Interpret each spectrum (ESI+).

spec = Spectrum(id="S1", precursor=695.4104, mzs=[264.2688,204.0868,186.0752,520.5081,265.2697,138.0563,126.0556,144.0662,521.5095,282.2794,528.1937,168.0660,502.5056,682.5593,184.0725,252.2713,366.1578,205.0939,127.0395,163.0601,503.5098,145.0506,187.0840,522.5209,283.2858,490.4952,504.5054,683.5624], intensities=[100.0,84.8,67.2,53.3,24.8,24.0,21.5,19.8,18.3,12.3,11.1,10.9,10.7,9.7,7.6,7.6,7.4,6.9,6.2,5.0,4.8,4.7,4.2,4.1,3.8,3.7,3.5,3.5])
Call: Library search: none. No formula scored well. By mass alone: 168.0660 C8H10NO3+, 127.0395 C6H7O3+. RT 7.6 min.

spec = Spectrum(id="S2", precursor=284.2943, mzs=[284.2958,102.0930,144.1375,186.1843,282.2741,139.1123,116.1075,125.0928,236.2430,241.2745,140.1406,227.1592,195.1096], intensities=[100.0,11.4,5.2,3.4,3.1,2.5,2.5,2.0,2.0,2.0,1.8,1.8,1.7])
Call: Ion C18H38NO+, likely [M+H]+ of C18H37NO; structure open. RT 7.6 min.

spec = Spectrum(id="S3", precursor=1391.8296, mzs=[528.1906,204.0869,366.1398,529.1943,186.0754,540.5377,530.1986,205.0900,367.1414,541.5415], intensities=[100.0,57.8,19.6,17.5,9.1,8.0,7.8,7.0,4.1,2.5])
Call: Tentative composition C66H123N2O28+. Some main peaks are unassigned, so the spectrum may be mixed. RT 7.7 min.

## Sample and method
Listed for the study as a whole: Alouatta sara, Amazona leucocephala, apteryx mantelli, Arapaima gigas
Acquired on: maXis
Sample metadata: material: gall bladder; method: positive ESI, C18, maXis qTOF; extract: methanol (100%); order: ciconiiformes
Study: BileAcid - AnimalExtracts 88 positive
Keywords: bile acid, animal extract
